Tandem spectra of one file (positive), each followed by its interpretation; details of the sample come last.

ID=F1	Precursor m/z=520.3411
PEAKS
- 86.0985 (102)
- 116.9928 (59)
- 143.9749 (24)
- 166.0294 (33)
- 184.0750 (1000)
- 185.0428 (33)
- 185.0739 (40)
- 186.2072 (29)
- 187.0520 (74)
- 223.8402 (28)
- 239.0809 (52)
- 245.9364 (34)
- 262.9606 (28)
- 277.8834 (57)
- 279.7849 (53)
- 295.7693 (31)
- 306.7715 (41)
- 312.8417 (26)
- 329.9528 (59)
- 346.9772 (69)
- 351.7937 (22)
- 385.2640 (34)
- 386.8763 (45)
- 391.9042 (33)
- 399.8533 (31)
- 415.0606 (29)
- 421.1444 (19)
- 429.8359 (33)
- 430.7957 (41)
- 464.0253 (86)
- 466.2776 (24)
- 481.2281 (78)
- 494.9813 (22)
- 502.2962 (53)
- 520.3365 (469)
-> Fragment formulas: 187.0520 C8H12O3P+, 184.0750 C12H10NO+. A weak lead: LPC 18:2, C26H50NO7P, [M+H]+. Estimated probability 0.65. It comes off at 4.0 min.

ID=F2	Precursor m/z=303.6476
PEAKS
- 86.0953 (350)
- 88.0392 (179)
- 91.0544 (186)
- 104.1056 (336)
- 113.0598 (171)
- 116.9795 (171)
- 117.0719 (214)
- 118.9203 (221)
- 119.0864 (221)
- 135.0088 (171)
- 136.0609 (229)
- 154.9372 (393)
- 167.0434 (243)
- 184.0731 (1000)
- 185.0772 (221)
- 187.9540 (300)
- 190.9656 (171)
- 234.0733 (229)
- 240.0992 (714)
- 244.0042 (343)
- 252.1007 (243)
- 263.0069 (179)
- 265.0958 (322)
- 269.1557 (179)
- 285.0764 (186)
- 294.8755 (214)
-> By mass alone: 91.0544 C7H7+, 88.0392 C3H6NO2+. No formula scored well. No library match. It comes off at 4.1 min.

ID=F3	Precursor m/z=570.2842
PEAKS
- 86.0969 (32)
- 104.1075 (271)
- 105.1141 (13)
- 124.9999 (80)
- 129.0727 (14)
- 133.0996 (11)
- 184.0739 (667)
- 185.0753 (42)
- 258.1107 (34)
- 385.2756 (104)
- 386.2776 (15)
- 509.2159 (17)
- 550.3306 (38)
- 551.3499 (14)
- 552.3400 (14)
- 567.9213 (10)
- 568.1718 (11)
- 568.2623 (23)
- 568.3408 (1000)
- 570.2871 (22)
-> Likely formula C28H44NO9P ([M+H]+, ion C28H45NO9P+). Estimated probability 0.83. It comes off at 4.1 min.

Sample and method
Organism: Mus musculus
Instrument: Bruker impact HD (Q-TOF)
Study design: Untargeted metabolomics of maternal and fetal samples from mice at embryonic day 15.5 in a maternal immune stimulation (MIA) pregnancy model.
Time: embryonic day 15.5
Study: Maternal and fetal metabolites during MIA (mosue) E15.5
